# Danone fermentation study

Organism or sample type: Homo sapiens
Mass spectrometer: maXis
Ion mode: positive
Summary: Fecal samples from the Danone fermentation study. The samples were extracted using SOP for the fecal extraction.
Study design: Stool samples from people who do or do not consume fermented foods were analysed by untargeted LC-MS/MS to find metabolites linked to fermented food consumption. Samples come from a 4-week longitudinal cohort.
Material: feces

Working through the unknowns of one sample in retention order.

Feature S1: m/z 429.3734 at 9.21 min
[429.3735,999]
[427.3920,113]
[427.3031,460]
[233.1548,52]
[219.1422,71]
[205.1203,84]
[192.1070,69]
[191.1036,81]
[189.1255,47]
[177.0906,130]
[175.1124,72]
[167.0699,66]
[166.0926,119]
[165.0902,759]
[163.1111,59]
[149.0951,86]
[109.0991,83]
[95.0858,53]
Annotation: Composition C29H49O2+; not identified further. This scan alone may not settle the call.
Assigned peaks: 429.3735 C29H49O2+ (precursor) | 177.0906 C11H13O2+ | 165.0902 C10H13O2+ | 163.1111 C11H15O+ | 149.0951 C10H13O+ | 95.0858 C7H11+

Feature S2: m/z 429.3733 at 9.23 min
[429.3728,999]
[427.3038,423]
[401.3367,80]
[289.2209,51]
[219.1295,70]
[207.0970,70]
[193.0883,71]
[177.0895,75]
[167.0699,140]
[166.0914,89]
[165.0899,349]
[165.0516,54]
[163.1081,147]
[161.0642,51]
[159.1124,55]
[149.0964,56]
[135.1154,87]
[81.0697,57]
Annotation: Composition C29H49O2+; not identified further. This scan alone may not settle the call.

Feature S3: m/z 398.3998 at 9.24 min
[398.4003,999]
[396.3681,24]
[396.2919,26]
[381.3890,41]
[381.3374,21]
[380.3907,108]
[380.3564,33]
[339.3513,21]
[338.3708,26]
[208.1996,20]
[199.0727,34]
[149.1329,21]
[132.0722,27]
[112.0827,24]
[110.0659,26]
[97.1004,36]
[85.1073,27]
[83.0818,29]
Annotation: Tentative composition C25H52NO2+. This scan alone may not settle the call.

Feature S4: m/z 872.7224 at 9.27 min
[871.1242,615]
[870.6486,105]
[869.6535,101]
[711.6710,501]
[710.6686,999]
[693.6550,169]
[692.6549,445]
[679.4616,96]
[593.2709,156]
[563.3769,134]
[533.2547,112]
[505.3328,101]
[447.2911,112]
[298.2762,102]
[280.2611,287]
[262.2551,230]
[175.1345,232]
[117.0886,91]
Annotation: Composition C50H98NO10+; not identified further. This scan alone may not settle the call.

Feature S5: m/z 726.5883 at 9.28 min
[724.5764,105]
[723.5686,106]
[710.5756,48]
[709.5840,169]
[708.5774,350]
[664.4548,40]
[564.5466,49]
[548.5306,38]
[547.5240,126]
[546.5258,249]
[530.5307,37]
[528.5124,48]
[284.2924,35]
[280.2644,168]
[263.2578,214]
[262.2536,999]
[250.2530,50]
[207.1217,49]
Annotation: A weak lead: HexCer 36:2;O2, C42H79NO8, [M+H]+.
Assigned peaks: 709.5840 C42H79NO7+• | 708.5774 C42H78NO7+ loss of H2O | 564.5466 C40H70N+ | 547.5240 C40H67+ | 546.5258 C36H68NO2+ | 528.5124 C36H66NO+ | 262.2536 C18H32N+ | 250.2530 C17H32N+ | 207.1217 C9H19O5+

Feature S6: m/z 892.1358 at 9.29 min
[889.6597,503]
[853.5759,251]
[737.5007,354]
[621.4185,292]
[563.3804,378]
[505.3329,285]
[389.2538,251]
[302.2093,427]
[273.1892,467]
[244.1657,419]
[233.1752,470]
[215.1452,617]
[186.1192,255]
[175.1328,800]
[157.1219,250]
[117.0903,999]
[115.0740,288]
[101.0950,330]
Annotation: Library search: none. No formula scored well. By mass alone: 157.1219 C9H17O2+.

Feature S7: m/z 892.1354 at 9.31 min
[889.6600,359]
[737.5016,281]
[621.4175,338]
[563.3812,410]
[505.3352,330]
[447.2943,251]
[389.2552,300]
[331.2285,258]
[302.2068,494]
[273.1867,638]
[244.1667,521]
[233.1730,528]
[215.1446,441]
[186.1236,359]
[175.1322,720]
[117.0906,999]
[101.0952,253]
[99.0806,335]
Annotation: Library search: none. No formula scored well. By mass alone: 99.0806 C6H11O+.

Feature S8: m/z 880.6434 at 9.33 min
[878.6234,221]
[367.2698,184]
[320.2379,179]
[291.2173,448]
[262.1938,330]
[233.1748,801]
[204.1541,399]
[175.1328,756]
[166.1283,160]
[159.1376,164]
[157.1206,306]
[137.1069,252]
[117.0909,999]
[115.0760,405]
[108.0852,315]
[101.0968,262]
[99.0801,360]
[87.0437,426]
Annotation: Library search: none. No formula scored well. By mass alone: 159.1376 C9H19O2+, 137.1069 C8H13N2+, 117.0909 C6H13O2+, 87.0437 C4H7O2+.
